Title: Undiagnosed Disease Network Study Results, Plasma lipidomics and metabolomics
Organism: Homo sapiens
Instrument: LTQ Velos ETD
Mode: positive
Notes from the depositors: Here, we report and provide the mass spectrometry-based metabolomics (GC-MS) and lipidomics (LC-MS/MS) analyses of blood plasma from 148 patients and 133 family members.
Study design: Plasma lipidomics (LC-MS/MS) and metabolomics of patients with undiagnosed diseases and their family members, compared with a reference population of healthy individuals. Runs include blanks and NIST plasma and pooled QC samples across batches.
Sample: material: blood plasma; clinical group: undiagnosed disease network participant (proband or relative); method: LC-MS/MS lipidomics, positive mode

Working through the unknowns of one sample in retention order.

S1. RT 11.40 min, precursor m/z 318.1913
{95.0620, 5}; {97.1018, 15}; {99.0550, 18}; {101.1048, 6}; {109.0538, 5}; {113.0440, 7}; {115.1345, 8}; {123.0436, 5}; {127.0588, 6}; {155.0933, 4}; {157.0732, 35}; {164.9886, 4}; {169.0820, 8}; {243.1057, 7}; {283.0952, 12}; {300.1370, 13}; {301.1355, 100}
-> Ion formula C15H28NO6+; adduct and structure open. This scan alone may not settle the call. Much of the strong signal is not assigned to this ion.

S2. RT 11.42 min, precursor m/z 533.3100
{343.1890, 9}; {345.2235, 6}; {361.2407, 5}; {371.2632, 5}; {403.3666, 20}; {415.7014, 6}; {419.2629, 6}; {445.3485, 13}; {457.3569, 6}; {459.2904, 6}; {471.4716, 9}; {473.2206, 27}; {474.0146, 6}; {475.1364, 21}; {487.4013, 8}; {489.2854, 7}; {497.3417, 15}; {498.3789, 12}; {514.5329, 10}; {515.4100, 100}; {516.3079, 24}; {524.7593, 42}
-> Ion formula probably C28H46NaO8+. This scan alone may not settle the call.

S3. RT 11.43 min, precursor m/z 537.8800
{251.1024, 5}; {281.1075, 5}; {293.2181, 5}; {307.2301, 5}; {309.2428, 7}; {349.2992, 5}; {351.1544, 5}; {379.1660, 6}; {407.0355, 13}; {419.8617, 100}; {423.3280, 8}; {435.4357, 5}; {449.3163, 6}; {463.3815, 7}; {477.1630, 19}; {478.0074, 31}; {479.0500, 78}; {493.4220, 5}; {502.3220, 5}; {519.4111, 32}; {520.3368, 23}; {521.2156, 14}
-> Reads as inorganic or metal-containing ion. This scan alone may not settle the call.

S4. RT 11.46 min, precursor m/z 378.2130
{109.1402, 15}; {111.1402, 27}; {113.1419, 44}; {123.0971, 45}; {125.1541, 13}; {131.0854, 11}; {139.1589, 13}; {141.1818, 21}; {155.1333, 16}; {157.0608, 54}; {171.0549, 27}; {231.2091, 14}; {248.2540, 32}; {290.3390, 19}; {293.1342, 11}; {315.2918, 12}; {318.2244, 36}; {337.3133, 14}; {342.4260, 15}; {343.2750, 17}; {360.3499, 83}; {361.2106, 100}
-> By mass alone: 157.0608 C6H9N2O3+, 131.0854 C10H11+.

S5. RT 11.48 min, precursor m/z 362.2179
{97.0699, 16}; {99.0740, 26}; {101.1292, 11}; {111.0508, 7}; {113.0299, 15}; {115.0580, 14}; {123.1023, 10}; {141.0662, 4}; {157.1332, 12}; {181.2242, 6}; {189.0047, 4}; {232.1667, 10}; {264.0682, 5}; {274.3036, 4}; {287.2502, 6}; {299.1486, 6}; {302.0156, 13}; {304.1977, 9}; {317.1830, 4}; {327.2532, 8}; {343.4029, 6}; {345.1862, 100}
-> Ion formula probably C17H32NO7+. This scan alone may not settle the call.

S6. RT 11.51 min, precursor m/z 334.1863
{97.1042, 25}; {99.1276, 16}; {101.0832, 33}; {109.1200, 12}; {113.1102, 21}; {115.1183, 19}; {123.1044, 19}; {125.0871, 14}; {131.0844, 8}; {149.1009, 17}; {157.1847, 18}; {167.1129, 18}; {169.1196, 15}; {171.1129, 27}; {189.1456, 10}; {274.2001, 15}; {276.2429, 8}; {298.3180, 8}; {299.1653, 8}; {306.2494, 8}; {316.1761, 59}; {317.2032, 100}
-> Ion formula C15H28NO7+; adduct and structure open. This scan alone may not settle the call.

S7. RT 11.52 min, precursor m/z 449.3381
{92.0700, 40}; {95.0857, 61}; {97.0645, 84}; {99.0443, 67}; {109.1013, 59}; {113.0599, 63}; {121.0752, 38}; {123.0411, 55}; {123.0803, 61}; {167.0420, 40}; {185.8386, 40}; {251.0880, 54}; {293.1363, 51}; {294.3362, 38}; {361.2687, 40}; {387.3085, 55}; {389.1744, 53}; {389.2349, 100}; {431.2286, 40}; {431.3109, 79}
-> Ion formula probably C26H45N2O4+. This scan alone may not settle the call.

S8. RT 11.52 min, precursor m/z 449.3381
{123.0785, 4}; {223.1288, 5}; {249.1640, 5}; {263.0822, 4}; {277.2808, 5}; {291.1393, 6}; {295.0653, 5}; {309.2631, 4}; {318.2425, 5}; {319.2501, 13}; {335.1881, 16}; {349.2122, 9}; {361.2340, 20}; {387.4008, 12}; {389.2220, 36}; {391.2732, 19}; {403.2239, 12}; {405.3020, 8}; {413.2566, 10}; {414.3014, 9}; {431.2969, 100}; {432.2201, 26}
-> Ion formula probably C26H45N2O4+. This scan alone may not settle the call.

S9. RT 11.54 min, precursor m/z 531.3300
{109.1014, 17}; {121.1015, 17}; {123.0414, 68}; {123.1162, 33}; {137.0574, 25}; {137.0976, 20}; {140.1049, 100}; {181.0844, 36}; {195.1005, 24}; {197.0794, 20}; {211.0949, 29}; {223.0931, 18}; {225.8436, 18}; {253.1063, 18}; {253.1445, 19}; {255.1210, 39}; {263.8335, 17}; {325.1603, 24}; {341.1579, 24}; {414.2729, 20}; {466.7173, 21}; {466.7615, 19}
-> By mass alone: 123.1162 C9H15+, 121.1015 C9H13+, 109.1014 C8H13+.

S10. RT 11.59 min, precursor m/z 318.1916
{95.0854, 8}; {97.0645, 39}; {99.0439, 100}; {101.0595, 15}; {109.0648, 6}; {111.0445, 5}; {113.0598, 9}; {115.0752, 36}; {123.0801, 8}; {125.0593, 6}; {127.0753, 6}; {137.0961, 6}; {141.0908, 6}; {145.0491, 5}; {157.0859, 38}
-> Likely formula C15H24O6 ([M+NH4]+, ion C15H28NO6+).
Structure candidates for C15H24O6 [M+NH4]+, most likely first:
  CC=COC1C(C2COC(C)(C)O2)OC2OC(C)(C)OC21, p=0.11
  none of these, p=0.89
Fragment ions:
  157.0859: C8H13O3+
  145.0491: C6H9O4+
  141.0908: C8H13O2+
  137.0961: C9H13O+
  127.0753: C7H11O2+
  125.0593: C7H9O2+
  123.0801: C8H11O+
  115.0752: C6H11O2+
  113.0598: C6H9O2+
  111.0445: C6H7O2+
  109.0648: C7H9O+
  101.0595: C5H9O2+
  99.0439: C5H7O2+
  97.0645: C6H9O+
  95.0854: C7H11+

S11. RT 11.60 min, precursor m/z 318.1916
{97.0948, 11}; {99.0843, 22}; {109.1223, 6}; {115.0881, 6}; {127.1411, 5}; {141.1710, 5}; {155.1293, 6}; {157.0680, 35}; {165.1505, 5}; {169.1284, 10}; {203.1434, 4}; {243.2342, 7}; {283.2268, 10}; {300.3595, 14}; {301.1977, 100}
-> Ion formula C15H28NO6+; adduct and structure open. This scan alone may not settle the call. Much of the strong signal is not assigned to this ion.

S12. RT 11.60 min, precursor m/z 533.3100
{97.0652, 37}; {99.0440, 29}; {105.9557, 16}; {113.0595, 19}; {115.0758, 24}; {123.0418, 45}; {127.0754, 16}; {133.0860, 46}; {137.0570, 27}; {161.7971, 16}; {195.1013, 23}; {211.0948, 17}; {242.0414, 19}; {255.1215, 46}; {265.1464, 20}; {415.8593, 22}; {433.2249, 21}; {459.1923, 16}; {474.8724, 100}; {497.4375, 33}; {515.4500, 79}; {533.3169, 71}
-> Ion formula probably C30H45O8+. This scan alone may not settle the call.

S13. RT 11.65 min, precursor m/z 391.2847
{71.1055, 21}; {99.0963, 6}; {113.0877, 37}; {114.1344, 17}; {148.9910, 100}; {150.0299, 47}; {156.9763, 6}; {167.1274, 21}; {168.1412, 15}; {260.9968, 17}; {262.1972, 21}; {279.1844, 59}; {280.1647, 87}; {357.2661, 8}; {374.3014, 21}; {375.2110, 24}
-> Ion formula probably C24H39O4+. This scan alone may not settle the call. Much of the strong signal is not assigned to this ion.

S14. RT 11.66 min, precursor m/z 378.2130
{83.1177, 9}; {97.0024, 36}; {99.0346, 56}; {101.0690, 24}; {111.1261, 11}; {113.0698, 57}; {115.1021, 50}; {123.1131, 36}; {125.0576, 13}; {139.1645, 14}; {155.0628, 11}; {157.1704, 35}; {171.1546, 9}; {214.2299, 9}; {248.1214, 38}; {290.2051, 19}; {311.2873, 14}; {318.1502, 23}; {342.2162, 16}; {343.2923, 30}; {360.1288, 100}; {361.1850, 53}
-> By mass alone: 157.1704 C9H21N2+.

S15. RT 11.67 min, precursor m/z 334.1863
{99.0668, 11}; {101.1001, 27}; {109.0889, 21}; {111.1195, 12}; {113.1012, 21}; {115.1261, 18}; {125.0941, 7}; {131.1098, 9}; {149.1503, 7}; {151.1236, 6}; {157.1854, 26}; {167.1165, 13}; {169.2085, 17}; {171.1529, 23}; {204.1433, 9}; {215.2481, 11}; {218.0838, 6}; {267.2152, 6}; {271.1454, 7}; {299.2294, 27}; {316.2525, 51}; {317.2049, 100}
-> Ion formula probably C15H28NO7+. This scan alone may not settle the call.
